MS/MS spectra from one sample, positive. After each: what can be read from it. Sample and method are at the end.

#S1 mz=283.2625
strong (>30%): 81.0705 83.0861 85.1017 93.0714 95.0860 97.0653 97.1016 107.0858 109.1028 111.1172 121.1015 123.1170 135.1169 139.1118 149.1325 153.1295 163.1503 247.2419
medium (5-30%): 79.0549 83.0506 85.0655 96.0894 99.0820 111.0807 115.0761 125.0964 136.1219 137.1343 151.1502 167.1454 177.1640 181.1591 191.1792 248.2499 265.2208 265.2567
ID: Ion C18H35O2+, likely [M+H]+ of C18H34O2; structure open. Confidence 0.87. It comes off at 5.5 min.
Annotated peaks: 181.1591 C12H21O+; 149.1325 C11H17+; 139.1118 C9H15O+; 135.1169 C10H15+; 125.0964 C8H13O+; 123.1170 C9H15+; 121.1015 C9H13+; 115.0761 C6H11O2+; 111.1172 C8H15+; 111.0807 C7H11O+; 107.0858 C8H11+; 97.1016 C7H13+; 97.0653 C6H9O+; 95.0860 C7H11+; 85.1017 C6H13+; 85.0655 C5H9O+; 83.0861 C6H11+; 81.0705 C6H9+; 79.0549 C6H7+

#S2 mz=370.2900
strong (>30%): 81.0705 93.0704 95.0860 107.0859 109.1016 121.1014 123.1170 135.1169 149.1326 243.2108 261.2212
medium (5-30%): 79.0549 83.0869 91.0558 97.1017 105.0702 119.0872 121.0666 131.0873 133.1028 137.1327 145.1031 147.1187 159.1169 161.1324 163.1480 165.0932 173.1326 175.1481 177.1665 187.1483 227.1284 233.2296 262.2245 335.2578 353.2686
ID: Small ions: 159.1169 C12H15+, 149.1326 C11H17+, 137.1327 C10H17+, 135.1169 C10H15+, 123.1170 C9H15+, 121.1014 C9H13+, 109.1016 C8H13+, 107.0859 C8H11+, 105.0702 C8H9+, 97.1017 C7H13+, 95.0860 C7H11+, 93.0704 C7H9+, 81.0705 C6H9+, 79.0549 C6H7+. No formula scored well. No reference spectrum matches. It comes off at 5.5 min.

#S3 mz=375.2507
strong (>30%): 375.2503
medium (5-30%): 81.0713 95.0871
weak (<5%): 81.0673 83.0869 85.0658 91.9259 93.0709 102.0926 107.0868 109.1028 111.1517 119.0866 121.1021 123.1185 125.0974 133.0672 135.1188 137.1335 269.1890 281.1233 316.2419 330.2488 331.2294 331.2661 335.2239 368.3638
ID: Composition C21H36NaO4+; not identified further. Another ion of the same compound would help confirm this. It comes off at 5.5 min.

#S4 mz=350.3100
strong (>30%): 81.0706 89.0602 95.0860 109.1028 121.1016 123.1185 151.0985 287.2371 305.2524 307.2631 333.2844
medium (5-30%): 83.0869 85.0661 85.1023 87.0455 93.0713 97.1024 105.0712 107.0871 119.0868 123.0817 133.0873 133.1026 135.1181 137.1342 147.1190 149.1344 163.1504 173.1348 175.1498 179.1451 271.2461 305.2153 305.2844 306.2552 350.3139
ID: Precursor loses NH3 to 333.2844, C2H7N to 305.2524. Small ions: 121.1016 C9H13+, 95.0860 C7H11+, 89.0602 C4H9O2+, 81.0706 C6H9+. No formula scored well. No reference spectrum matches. It comes off at 5.6 min.

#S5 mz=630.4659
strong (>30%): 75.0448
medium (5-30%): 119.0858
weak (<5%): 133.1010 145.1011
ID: Small ions: 119.0858 C9H11+, 75.0448 C3H7O2+. No formula scored well. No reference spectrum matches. It comes off at 5.8 min.

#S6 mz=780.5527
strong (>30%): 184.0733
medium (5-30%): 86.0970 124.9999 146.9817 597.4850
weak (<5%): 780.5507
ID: Likely the lipid PC 36:5 (C44H78NO8P, [M+H]+). Confidence 0.82. It comes off at 5.8 min.
Annotated peaks: 780.5507 precursor; 184.0733 C5H15NO4P+; 124.9999 C2H6O4P+; 86.0970 C5H12N+

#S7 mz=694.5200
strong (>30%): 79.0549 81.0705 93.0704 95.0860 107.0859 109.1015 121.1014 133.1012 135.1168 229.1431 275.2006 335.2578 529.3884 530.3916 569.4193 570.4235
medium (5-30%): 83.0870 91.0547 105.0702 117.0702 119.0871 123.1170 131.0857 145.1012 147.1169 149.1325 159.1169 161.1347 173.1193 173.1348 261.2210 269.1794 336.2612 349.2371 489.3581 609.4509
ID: Small ions: 159.1169 C12H15+, 149.1325 C11H17+, 147.1169 C11H15+, 145.1012 C11H13+, 135.1168 C10H15+, 133.1012 C10H13+, 131.0857 C10H11+, 123.1170 C9H15+, 121.1014 C9H13+, 117.0702 C9H9+, 109.1015 C8H13+, 107.0859 C8H11+, 105.0702 C8H9+, 95.0860 C7H11+, 93.0704 C7H9+, 91.0547 C7H7+, 81.0705 C6H9+, 79.0549 C6H7+. No formula scored well. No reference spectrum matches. It comes off at 5.8 min.

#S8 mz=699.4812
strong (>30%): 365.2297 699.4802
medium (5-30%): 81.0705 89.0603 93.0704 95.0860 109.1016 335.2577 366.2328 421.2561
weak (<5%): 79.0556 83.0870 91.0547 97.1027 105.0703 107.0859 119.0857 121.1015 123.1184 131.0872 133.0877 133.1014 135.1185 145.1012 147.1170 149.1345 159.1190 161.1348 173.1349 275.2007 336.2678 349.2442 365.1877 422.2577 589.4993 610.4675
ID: Tentative composition C40H68NaO8+. Confidence 0.76. It comes off at 5.8 min.
Annotated peaks: 699.4802 precursor; 421.2561 C22H38NaO6+; 336.2678 C21H36O3+•; 335.2577 C19H36NaO3+; 275.2007 C18H27O2+; 147.1170 C11H15+; 145.1012 C11H13+; 133.1014 C10H13+; 121.1015 C9H13+; 119.0857 C9H11+; 109.1016 C8H13+; 107.0859 C8H11+; 105.0703 C8H9+; 95.0860 C7H11+; 93.0704 C7H9+; 91.0547 C7H7+; 81.0705 C6H9+

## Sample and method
Organism: Zea mays
Instrument: Q-Exactive
Health: healthy
Method: Q-Exactive LC-MS/MS
Dataset: 3D-Maize I
Accession: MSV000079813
